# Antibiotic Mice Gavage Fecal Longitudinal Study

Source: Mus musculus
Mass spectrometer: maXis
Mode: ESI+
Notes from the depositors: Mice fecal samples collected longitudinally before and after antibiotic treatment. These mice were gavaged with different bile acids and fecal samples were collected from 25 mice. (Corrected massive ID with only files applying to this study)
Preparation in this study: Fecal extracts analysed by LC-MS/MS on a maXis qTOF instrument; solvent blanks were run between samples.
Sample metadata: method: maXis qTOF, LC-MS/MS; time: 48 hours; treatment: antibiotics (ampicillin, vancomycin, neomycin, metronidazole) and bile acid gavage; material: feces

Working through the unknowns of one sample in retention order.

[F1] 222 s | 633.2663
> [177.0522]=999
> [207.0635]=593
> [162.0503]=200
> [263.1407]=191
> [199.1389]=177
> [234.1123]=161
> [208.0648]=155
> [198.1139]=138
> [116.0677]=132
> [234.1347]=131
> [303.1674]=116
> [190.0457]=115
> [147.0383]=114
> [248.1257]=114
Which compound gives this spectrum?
Composition C31H41N2O12+; not identified further. This scan alone may not settle the call.

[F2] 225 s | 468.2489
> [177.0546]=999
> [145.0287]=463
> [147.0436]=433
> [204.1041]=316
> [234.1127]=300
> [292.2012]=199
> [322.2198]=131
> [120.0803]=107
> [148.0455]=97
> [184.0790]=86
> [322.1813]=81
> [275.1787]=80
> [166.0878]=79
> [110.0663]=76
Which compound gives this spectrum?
Tentatively COc1cc(C=CC(=O)NCCCCNCCCNC(=O)C=Cc2ccc(O)cc2)ccc1O or a related isomer (C26H33N3O5, [M+H]+). (p = 0.52).
Annotated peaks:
  120.0803: C8H10N+
  145.0287: C9H5O2+
  147.0436: C9H7O2+
  177.0546: C10H9O3+
  234.1127: C13H16NO3+
  275.1787: C21H23+ (C5H11N3O5 lost)
  292.2012: C16H26N3O2+ (C10H8O3 lost)
Ranked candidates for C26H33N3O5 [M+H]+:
  COc1cc(C=CC(=O)NCCCCNCCCNC(=O)C=Cc2ccc(O)cc2)ccc1O 0.06
  COc1cc(C=CC(=O)NCCCNCCCCNC(=O)C=Cc2ccc(O)cc2)ccc1O 0.05
  COc1cc(C=CC(=O)N(CCCCN)CCCNC(=O)C=Cc2ccc(O)cc2)ccc1O 0.04
  COc1cc(C=CC(=O)N(CCCN)CCCCNC(=O)C=Cc2ccc(O)cc2)ccc1O 0.04
  COc1cc(C=CC(=O)NCCCN(CCCCN)C(=O)C=Cc2ccc(O)cc2)ccc1O 0.03
  something else 0.78

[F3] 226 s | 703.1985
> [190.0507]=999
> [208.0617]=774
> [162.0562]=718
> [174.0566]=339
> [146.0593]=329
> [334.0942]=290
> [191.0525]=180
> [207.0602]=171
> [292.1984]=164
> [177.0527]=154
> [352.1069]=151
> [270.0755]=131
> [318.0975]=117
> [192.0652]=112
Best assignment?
Formula candidates: C30H35ClF3N4O10+ (score 1.00, explains 100%). The first would be C30H34ClF3N4O10 as [M+H]+. If C30H35ClF3N4O10+: main product ions: 292.1984 C14H25F3N3+, 208.0617 C7H11FNO5+, 177.0527 C5H10ClN4O+, 174.0566 C4H10F2NO4+, 162.0562 C6H9FNO3+, 146.0593 C9H8NO+.

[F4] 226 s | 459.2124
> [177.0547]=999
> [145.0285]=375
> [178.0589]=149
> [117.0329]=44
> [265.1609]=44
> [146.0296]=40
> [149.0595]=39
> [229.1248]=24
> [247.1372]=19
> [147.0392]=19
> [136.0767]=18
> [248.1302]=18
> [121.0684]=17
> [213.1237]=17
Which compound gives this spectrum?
Tentative composition C24H31N2O7+. (p = 0.50).
Annotated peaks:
  117.0329: C8H5O+
  145.0285: C9H5O2+
  177.0547: C10H9O3+

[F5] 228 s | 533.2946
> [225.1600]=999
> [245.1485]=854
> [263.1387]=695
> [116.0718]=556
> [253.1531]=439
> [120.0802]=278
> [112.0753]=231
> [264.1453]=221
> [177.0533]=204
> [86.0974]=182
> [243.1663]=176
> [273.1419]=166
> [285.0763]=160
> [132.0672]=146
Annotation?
Tentative composition C27H41N4O7+. (p = 0.73).
Annotated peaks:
  112.0753: C6H10NO+
  120.0802: C8H10N+
  132.0672: C8H8N2+•
  177.0533: C10H9O3+
  225.1600: C12H21N2O2+
  245.1485: C11H21N2O4+
  253.1531: C13H21N2O3+
  263.1387: C14H19N2O3+
  264.1453: C14H20N2O3+•
  285.0763: C17H9N4O+

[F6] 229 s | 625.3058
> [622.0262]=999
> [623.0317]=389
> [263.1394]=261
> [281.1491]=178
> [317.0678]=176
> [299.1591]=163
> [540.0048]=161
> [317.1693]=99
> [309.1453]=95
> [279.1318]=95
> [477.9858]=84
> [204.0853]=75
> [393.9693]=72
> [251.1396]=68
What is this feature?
Ion C29H45N4O11+, likely [M+H]+ of C29H44N4O11; structure open. Much of the strong signal is not assigned to this ion.

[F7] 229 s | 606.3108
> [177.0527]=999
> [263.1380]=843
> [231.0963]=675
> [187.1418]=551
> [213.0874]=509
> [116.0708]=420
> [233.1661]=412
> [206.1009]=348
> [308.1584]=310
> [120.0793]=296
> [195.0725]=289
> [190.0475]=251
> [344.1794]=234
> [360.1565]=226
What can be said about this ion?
Ion C29H44N5O9+, likely [M+H]+ of C29H43N5O9; structure open. This scan alone may not settle the call. (p = 0.91).
Annotated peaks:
  116.0708: C5H10NO2+
  177.0527: C8H7N3O2+•
  195.0725: C4H11N4O5+
  206.1009: C8H16NO5+
  231.0963: C9H15N2O5+
  263.1380: C14H19N2O3+
  308.1584: C15H22N3O4+
  344.1794: C15H26N3O6+
  360.1565: C20H24O6+•

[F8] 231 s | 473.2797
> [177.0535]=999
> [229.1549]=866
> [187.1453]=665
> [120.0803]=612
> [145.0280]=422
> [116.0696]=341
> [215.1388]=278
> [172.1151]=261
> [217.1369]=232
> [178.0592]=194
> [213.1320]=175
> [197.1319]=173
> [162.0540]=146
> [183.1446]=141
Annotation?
Small ions: 120.0803 C8H10N+, 116.0696 C5H10NO2+. Possible markers: 120.0803 (phenylalanine immonium).

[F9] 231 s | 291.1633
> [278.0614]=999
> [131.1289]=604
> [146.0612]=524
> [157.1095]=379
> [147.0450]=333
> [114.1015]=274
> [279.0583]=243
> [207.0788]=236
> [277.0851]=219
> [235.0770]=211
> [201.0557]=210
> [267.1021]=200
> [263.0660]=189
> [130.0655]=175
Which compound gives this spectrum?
Small ions: 131.1289 C5H15N4+, 130.0655 C9H8N+, 114.1015 C5H12N3+. Possible markers: 130.0655 (indole methylene).

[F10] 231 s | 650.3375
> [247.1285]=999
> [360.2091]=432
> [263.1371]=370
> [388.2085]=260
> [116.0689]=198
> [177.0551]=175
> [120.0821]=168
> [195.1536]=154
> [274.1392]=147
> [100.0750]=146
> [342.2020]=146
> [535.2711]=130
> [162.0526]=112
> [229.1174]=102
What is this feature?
Ion C31H48N5O10+, likely [M+H]+ of C31H47N5O10; structure open. Class: Carboxylic acids and derivatives. (p = 0.77).
Annotated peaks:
  100.0750: C5H10NO+
  229.1174: C10H17N2O4+
  247.1285: C10H19N2O5+
  263.1371: C14H19N2O3+
  274.1392: C11H20N3O5+
  342.2020: C16H28N3O5+
  360.2091: C11H30N5O8+

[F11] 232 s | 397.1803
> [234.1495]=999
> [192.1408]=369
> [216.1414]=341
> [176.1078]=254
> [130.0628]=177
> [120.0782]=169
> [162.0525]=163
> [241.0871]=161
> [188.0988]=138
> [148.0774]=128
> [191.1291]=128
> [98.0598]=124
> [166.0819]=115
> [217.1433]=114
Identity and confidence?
Tentative composition C19H29N2O5S+. This scan alone may not settle the call.

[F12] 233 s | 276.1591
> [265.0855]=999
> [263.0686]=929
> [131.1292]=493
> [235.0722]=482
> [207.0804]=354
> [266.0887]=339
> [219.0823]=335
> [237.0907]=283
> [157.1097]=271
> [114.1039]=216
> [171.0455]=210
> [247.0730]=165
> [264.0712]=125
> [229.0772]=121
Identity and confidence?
Small ions: 131.1292 C5H15N4+.

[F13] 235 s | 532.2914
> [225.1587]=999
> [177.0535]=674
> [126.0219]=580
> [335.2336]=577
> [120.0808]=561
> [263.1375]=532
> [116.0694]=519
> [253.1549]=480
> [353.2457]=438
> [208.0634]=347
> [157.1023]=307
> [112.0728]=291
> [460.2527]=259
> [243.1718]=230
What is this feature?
Tentative composition C26H46NO8S+. This scan alone may not settle the call.

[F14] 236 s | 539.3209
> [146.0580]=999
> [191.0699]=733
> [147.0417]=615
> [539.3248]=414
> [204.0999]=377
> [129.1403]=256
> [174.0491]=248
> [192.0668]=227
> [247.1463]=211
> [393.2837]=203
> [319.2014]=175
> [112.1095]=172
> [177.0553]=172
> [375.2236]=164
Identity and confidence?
Ion C30H43N4O5+, likely [M+H]+ of C30H42N4O5; structure open. This scan alone may not settle the call. (p = 0.77).
Annotated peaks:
  146.0580: C7H6N4+•
  147.0417: C7H5N3O+•
  191.0699: C11H11O3+
  192.0668: C13H8N2+•
  204.0999: C10H12N4O+•
  247.1463: C19H19+
  319.2014: C18H27N2O3+
  393.2837: C21H37N4O3+ (C9H6O2 lost)
  539.3248: C30H43N4O5+ (precursor)
Ranked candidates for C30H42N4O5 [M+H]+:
  COc1ccc(C=CC(=O)N2CCCCNCCCNC(c3ccc(O)cc3)CC(=O)NCCC2)cc1OC (in silico) 0.10
  something else 0.90

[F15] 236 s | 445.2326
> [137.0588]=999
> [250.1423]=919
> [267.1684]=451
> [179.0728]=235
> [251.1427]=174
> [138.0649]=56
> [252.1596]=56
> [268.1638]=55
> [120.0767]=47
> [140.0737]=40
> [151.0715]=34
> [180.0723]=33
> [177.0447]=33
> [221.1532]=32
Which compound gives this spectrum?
[M+H]+ of C24H32N2O6; best candidate, uncertain: JBIR-94, COc1cc(CCC(=O)NCCCCNC(=O)CCc2ccc(O)c(OC)c2)ccc1O. (p = 0.59).
Annotated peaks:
  137.0588: C8H9O2+
  179.0728: C13H9N+•
  250.1423: C14H20NO3+ (C10H13NO3 lost)
  252.1596: C14H22NO3+ (C10H11NO3 lost)
  267.1684: C14H23N2O3+ (C10H10O3 lost)
Ranked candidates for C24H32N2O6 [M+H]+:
  JBIR-94, COc1cc(CCC(=O)NCCCCNC(=O)CCc2ccc(O)c(OC)c2)ccc1O 0.59
  COc1ccc(CCC(=O)NCCCCNC(=O)CCc2ccc(OC)c(O)c2)cc1O (in silico) 0.03
  something else 0.38

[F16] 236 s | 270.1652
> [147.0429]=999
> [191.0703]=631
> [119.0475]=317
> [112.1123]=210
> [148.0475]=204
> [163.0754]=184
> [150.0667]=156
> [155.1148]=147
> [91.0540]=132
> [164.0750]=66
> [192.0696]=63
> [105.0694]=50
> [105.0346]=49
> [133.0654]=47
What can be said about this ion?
Small ions: 112.1123 C7H14N+, 91.0540 C7H7+.

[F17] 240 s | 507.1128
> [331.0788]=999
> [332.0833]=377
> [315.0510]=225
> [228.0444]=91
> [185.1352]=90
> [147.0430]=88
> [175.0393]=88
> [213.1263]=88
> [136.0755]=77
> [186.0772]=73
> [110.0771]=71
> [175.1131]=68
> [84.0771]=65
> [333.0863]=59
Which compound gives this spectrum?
Ion C23H23O13+, likely [M+H]+ of C23H22O13; structure open. (p = 0.83).
Annotated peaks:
  147.0430: C9H7O2+
  175.0393: C10H7O3+
  213.1263: C15H17O+
  331.0788: C17H15O7+ (C6H8O6 lost)
Ranked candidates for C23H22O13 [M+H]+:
  7-GlcA tricin, COc1cc(-c2cc(=O)c3c(O)cc(OC4OC(C(=O)O)C(O)C(O)C4O)cc3o2)cc(OC)c1O 0.16
  COc1cc(-c2cc(=O)c3c(O)cc(OC4OC(C(=O)O)C(O)C(O)C4O)cc3o2)cc(O)c1OC 0.04
  something else 0.80

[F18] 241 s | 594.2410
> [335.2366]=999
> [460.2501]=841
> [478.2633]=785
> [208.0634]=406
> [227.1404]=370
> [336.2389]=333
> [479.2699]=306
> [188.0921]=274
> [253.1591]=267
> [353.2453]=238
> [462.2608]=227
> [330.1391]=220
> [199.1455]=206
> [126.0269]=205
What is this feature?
Ion C26H44NO10S2+, likely [M+H]+ of C26H43NO10S2; structure open. (p = 0.81).
Annotated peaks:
  208.0634: C7H14NO4S+
  335.2366: C24H31O+
  353.2453: C24H33O2+
Ranked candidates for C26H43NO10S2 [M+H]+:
  CC(CCC(=O)NCCS(=O)(=O)O)C1CCC2C3C(=O)CC4CC(OS(=O)(=O)O)CCC4(C)C3CC(O)C12C (in silico) 0.04
  CC(CCC(=O)NCCS(=O)(=O)O)C1CCC2C3C(OS(=O)(=O)O)CC4CC(=O)CCC4(C)C3CC(O)C12C (in silico) 0.03
  CC(CCC(=O)NCCS(=O)(=O)O)C1CCC2C3C(O)CC4CC(=O)CCC4(C)C3CC(OS(=O)(=O)O)C12C (in silico) 0.03
  something else 0.90

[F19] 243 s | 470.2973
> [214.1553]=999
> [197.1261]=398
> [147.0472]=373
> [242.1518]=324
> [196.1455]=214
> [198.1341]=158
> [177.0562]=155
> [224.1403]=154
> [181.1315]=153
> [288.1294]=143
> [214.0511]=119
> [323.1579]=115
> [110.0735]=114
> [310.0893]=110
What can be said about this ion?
Tentative composition C22H40N5O6+. This scan alone may not settle the call. (p = 0.79).
Annotated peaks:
  177.0562: C13H7N+•
  181.1315: C8H15N5+•
  197.1261: C8H15N5O+•
  198.1341: C8H16N5O+
  224.1403: C13H20O3+•
  242.1518: C14H18N4+•
  288.1294: C10H18N5O5+ (C12H22O lost)
Ranked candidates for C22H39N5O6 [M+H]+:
  Gln-Leu-Leu-Pro, CC(C)CC(NC(=O)C(N)CCC(N)=O)C(=O)NC(CC(C)C)C(=O)N1CCCC1C(=O)O 0.16
  something else 0.84

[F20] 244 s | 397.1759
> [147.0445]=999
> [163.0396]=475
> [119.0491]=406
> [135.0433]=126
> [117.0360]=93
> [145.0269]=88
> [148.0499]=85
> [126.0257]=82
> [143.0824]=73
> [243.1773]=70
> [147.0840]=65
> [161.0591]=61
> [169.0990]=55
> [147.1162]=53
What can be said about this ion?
Ion C22H25N2O5+, likely [M+H]+ of C22H24N2O5; structure open. (p = 0.78).
Annotated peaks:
  119.0491: C8H7O+
  135.0433: C8H7O2+
  147.0445: C9H7O2+
  147.1162: C11H15+
  161.0591: C10H9O2+
Ranked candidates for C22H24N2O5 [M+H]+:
  O=C(C=Cc1ccc(O)cc1)NCCCCNC(=O)C=Cc1ccc(O)c(O)c1 0.39
  something else 0.61

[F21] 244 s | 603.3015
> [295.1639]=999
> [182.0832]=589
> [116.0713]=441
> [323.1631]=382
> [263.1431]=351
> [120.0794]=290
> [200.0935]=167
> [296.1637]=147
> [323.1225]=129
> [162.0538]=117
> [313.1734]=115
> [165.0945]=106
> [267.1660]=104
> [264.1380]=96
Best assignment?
Ion C30H43N4O9+, likely [M+H]+ of C30H42N4O9; structure open. Class: Carboxylic acids and derivatives. (p = 0.86).
Annotated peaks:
  120.0794: C8H10N+
  162.0538: C9H8NO2+
  182.0832: C12H10N2+•
  200.0935: C12H12N2O+•
  263.1431: C19H19O+
  264.1380: C18H18NO+
  267.1660: C9H23N4O5+
  295.1639: C15H23N2O4+
  296.1637: C19H22NO2+
  313.1734: C15H25N2O5+
  323.1225: C15H19N2O6+
  323.1631: C21H23O3+

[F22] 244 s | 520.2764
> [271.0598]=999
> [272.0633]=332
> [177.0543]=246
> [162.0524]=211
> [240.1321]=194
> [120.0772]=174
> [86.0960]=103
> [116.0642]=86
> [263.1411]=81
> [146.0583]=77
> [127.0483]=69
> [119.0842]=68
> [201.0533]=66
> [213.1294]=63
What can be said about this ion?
Small ions: 86.0960 C5H12N+.

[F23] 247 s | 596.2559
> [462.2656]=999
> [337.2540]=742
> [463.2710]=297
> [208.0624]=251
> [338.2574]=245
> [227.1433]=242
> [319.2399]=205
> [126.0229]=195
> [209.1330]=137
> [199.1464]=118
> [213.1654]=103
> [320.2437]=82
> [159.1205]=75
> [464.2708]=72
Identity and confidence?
Composition C26H46NO10S2+; not identified further.

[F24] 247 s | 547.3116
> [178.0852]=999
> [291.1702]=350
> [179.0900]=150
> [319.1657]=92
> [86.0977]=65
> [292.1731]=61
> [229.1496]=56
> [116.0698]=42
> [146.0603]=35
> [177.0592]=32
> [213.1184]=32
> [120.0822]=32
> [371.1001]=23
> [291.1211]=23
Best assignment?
Ion C28H43N4O7+, likely [M+H]+ of C28H42N4O7; structure open. (p = 0.78).
Annotated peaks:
  116.0698: C5H10NO2+
  178.0852: C10H12NO2+
  291.1702: C16H23N2O3+

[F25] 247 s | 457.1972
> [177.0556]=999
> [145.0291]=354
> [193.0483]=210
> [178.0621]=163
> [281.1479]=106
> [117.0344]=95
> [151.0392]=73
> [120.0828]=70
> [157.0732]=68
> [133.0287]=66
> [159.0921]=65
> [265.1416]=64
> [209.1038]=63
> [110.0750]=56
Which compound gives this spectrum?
Ion C24H29N2O7+, likely [M+H]+ of C24H28N2O7; structure open.

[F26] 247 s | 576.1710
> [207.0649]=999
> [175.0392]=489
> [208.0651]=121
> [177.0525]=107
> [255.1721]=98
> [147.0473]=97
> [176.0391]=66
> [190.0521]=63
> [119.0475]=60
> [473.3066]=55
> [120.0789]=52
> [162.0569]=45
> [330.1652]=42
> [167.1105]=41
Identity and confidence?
Tentative composition C27H30NO13+. This scan alone may not settle the call. (p = 0.84).
Annotated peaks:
  175.0392: C10H7O3+
  207.0649: C11H11O4+
  255.1721: C18H23O+

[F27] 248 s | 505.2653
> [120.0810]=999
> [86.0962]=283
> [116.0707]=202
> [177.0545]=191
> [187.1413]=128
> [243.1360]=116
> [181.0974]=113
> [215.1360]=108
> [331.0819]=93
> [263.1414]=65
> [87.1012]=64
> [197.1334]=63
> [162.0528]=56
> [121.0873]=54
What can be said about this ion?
Tentative composition C25H37N4O7+. (p = 0.56).
Annotated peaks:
  86.0962: C5H12N+
  116.0707: C5H10NO2+
  120.0810: C8H10N+
  177.0545: C10H9O3+
  181.0974: C9H13N2O2+
  263.1414: C19H19O+

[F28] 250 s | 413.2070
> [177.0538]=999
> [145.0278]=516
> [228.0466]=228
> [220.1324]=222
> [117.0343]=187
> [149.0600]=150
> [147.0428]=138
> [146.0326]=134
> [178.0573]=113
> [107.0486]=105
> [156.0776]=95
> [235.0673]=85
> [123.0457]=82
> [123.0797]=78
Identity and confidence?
Ion C23H29N2O5+, likely [M+H]+ of C23H28N2O5; structure open. (p = 0.83).
Annotated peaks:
  107.0486: C7H7O+
  123.0797: C8H11O+
  145.0278: C9H5O2+
  147.0428: C9H7O2+
  149.0600: C9H9O2+
  177.0538: C10H9O3+
  220.1324: C13H18NO2+ (C10H11NO3 lost)
Ranked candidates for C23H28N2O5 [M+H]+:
  COc1cc(C=CC(=O)NCCCCNC(=O)CCc2ccc(O)cc2)ccc1O (in silico) 0.12
  something else 0.88

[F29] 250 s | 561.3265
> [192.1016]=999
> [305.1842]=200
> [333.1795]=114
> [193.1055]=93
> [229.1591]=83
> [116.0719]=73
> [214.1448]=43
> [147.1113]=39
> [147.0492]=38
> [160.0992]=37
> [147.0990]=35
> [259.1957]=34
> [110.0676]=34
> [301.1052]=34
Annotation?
Ion C29H45N4O7+, likely [M+H]+ of C29H44N4O7; structure open. (p = 0.89).
Annotated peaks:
  192.1016: C11H14NO2+
  305.1842: C17H25N2O3+
  333.1795: C18H25N2O4+
